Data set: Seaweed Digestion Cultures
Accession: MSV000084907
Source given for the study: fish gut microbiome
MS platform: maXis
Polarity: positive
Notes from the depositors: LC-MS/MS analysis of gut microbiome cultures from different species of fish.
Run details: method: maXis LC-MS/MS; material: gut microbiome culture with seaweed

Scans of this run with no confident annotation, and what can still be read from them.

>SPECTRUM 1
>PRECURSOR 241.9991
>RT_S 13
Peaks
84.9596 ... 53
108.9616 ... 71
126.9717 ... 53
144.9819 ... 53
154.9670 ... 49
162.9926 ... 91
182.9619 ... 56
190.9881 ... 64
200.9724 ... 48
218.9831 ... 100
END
Reads as inorganic or metal-containing ion. (p = 0.80)

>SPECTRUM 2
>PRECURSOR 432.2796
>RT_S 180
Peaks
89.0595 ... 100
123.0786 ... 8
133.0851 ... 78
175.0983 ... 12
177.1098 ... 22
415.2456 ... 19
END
Likely Nonaethylene glycol, OCCOCCOCCOCCOCCOCCOCCOCCOCCO (C18H38O10, [M+NH4]+). (p = 0.85).
Peaks: 89.0595: C4H9O2+; 133.0851: C6H13O3+; 175.0983: C8H15O4+
Candidates for C18H38O10 [M+NH4]+, with the chance of each: 85% Nonaethylene glycol, OCCOCCOCCOCCOCCOCCOCCOCCOCCO; 15% none of these

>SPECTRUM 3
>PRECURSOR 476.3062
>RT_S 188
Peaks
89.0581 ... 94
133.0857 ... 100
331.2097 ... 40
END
Likely decaethylene glycol, OCCOCCOCCOCCOCCOCCOCCOCCOCCOCCO (C20H42O11, [M+NH4]+). Likely class: Organooxygen compounds. (p = 0.80).
Peaks: 133.0857: C6H13O3+; 331.2097: C17H31O6+
Candidates for C20H42O11 [M+NH4]+, with the chance of each: 80% decaethylene glycol, OCCOCCOCCOCCOCCOCCOCCOCCOCCOCCO; 20% none of these
